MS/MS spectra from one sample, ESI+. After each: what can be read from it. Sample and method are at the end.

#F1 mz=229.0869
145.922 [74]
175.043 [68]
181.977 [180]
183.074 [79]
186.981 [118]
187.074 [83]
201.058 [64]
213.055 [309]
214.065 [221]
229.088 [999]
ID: Ion formula probably C14H13O3+. Retention time: 13.3 min.

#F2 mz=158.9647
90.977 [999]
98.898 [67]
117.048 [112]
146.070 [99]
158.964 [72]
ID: Probably not a sample metabolite as such: salt cluster ion, C2H2O4Na3+. A better scan would help confirm this. Confidence 0.95. Retention time: 13.8 min.

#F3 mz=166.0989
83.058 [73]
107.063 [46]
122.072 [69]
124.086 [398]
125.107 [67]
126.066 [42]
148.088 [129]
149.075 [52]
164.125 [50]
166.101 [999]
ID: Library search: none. Tentative formulas, best first: C8H12N3O+, score 0.68. If right, neutral C8H11N3O, [M+H]+. Assuming C8H12N3O+: fragment formulas: 148.088 C8H10N3+, 126.066 C5H8N3O+, 124.086 C6H10N3+, 122.072 C6H8N3+. Precursor loses H2O to 148.088. Retention time: 13.3 min.

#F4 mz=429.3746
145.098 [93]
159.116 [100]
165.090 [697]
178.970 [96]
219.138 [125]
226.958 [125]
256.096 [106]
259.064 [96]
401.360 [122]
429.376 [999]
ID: Ion formula C29H49O2+; adduct and structure open. A better scan would help confirm this. Retention time: 12.8 min.

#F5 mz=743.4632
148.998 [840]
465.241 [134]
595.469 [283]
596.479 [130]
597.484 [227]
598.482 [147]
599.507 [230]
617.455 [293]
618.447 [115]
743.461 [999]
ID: Ion formula probably C41H69NaO8P+. Confidence 0.51. Retention time: 13.4 min.
Peaks:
  148.998 = C2H7NaO4P+
  599.507 = C39H67O4+
  743.461 = precursor
Ranked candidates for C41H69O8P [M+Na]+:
  CCC=CCC=CCC=CCCCCCCCC(=O)OCC(COP(=O)(O)OCC)OC(=O)CCCCCCCC=CCC=CCC=CCC 0.13
  CCC=CCC=CCC=CCC=CCC=CCC=CCCC(=O)OC(COC(=O)CCCCCCCCCCCCC)COP(=O)(O)OCC 0.04
  CCC=CCC=CCC=CCC=CCCC(=O)OC(COC(=O)CCCCCCCCCC=CCC=CCCCCC)COP(=O)(O)OCC 0.03
  CCC=CCC=CCC=CCCCCCCCCCC(=O)OC(COC(=O)CCCCCC=CCC=CCC=CCC)COP(=O)(O)OCC 0.03
  CCC=CCC=CCC=CCC=CCCCCCCC(=O)OC(COC(=O)CCCCCCCC=CCC=CCCC)COP(=O)(O)OCC 0.03
  something else 0.74

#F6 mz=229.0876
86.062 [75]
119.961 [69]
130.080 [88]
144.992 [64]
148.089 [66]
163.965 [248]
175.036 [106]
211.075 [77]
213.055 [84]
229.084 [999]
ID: Ion formula C14H13O3+; adduct and structure open. A better scan would help confirm this. Retention time: 13.1 min.

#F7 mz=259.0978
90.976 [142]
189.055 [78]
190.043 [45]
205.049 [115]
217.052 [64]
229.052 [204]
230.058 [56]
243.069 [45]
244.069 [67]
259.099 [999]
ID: Ion C15H15O4+, likely [M+H]+ of C15H14O4; structure open. Retention time: 13.5 min.

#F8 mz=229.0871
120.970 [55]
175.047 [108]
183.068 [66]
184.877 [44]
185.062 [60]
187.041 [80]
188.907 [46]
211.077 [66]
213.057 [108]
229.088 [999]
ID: Ion formula probably C14H13O3+. Retention time: 13.3 min.

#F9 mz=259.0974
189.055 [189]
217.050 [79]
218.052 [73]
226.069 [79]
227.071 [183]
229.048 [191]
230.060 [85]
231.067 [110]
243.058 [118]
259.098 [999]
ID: Ion formula probably C15H15O4+. Retention time: 13.0 min.

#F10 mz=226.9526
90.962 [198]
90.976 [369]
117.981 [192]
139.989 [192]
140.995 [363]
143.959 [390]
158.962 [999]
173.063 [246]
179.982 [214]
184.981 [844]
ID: Likely inorganic or metal-containing ion. A better scan would help confirm this. Confidence 0.77. Retention time: 13.7 min.

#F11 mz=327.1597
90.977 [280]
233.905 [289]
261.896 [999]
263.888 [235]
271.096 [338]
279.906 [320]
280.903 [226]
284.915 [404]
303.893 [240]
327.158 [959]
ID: Ion formula probably C20H23O4+. A better scan would help confirm this. Some main peaks are unassigned, so the spectrum may be mixed. Retention time: 13.0 min.

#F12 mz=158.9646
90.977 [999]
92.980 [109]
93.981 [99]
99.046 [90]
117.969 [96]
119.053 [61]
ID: Probably not a sample metabolite as such: salt cluster ion, C2H2O4Na3+. A better scan would help confirm this. Confidence 0.95. Retention time: 13.7 min.

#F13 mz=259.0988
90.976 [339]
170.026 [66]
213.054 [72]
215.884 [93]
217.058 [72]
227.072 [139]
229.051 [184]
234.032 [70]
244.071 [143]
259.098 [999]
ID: Ion formula C15H15O4+; adduct and structure open. A better scan would help confirm this. Retention time: 13.6 min.

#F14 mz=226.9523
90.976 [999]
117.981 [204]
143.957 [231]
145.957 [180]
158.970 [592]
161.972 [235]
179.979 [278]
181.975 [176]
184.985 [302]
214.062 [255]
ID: Likely inorganic or metal-containing ion. A better scan would help confirm this. Confidence 0.78. Retention time: 13.7 min.

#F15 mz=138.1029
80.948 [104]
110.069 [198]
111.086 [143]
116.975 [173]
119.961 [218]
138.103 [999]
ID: Ion formula probably C7H12N3+. Retention time: 13.5 min.

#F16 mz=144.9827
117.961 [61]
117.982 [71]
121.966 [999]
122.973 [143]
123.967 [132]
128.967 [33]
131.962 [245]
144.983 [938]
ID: Likely inorganic or metal-containing ion. Confidence 0.80. Retention time: 13.3 min.

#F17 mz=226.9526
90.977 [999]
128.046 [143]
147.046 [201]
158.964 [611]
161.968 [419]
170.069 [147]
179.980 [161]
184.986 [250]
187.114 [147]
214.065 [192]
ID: Likely inorganic or metal-containing ion. A better scan would help confirm this. Confidence 0.78. Retention time: 13.6 min.

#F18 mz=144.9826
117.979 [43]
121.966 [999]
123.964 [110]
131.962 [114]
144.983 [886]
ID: Likely inorganic or metal-containing ion. Confidence 0.80. Retention time: 13.8 min.

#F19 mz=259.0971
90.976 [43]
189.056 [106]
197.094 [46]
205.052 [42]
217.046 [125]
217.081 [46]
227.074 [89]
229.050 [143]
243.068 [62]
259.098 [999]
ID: Ion C15H15O4+, likely [M+H]+ of C15H14O4; structure open. Retention time: 13.0 min.

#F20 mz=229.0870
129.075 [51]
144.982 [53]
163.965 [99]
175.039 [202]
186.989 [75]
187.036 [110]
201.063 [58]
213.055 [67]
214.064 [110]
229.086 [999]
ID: Ion formula probably C14H13O3+. Retention time: 12.9 min.

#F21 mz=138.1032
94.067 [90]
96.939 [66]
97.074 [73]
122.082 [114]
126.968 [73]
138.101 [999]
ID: Ion formula probably C7H12N3+. Retention time: 13.8 min.

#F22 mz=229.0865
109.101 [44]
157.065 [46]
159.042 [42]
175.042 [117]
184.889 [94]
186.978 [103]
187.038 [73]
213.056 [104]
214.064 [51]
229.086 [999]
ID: Ion formula probably C14H13O3+. Retention time: 13.3 min.

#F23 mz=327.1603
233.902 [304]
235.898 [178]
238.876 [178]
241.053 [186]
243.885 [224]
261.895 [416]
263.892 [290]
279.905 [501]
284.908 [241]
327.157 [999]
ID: Ion formula probably C20H23O4+. A better scan would help confirm this. Some main peaks are unassigned, so the spectrum may be mixed. Retention time: 13.0 min.

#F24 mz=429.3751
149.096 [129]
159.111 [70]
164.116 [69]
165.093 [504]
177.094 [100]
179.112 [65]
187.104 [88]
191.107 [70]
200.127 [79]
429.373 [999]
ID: Ion formula C29H49O2+; adduct and structure open. A better scan would help confirm this. Retention time: 12.8 min.

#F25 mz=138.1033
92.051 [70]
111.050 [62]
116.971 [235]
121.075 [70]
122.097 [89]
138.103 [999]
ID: Ion formula C7H12N3+; adduct and structure open. A better scan would help confirm this. Retention time: 13.8 min.

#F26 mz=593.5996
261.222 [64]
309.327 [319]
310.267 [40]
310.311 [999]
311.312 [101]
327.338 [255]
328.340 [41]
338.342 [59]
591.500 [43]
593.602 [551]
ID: Likely CCCCCCCCCCCCCCCCCC(=O)NCCNC(=O)CCCCCCCCCCCCCCCCC or a close isomer (C38H76N2O2, [M+H]+). Class: Fatty Acyls. Confidence 0.72. Retention time: 12.9 min.
Peaks:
  261.222 = C18H29O+
  309.327 = C20H41N2+
  310.311 = C20H40NO+
  327.338 = C20H43N2O+
  338.342 = C22H44NO+
  593.602 = precursor
Ranked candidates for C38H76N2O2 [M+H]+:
  CCCCCCCCCCCCCCCCCC(=O)NCCNC(=O)CCCCCCCCCCCCCCCCC 0.72
  something else 0.28

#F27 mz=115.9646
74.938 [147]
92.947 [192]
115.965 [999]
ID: Probably not a sample metabolite as such: nickel adduct ion, NiC2H4NO+. Confidence 0.61. Retention time: 13.4 min.

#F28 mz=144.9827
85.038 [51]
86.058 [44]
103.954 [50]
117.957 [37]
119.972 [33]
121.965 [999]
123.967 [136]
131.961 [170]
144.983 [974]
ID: Likely inorganic or metal-containing ion. Confidence 0.80. Retention time: 13.3 min.

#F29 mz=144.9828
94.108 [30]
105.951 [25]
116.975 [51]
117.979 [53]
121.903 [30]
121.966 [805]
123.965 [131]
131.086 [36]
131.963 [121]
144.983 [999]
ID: Likely inorganic or metal-containing ion. Confidence 0.80. Retention time: 13.3 min.

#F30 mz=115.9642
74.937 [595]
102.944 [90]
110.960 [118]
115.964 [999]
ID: Likely inorganic or metal-containing ion. Confidence 0.80. Retention time: 13.0 min.

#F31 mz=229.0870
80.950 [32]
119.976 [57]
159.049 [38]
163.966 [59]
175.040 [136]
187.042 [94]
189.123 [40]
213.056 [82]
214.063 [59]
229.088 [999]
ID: Ion formula probably C14H13O3+. Retention time: 12.9 min.

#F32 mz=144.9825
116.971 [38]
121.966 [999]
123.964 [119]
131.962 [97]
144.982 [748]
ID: Likely inorganic or metal-containing ion. Confidence 0.80. Retention time: 13.8 min.

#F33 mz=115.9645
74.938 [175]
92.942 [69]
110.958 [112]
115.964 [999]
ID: Likely inorganic or metal-containing ion. Confidence 0.80. Retention time: 12.7 min.

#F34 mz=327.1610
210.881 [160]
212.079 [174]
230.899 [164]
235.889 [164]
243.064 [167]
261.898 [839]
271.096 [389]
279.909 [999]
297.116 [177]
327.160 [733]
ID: Ion formula probably C20H23O4+. A better scan would help confirm this. Some main peaks are unassigned, so the spectrum may be mixed. Retention time: 13.0 min.

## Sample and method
Species: Citrus sinensis
Acquired on: maXis 4G
Preparation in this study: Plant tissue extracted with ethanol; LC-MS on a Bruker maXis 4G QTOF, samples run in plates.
This injection: hlb disease rating: 1.5; genotype: rootstock: Swingle; health: Survivor; strain: Hamlin; material: Budwood
Data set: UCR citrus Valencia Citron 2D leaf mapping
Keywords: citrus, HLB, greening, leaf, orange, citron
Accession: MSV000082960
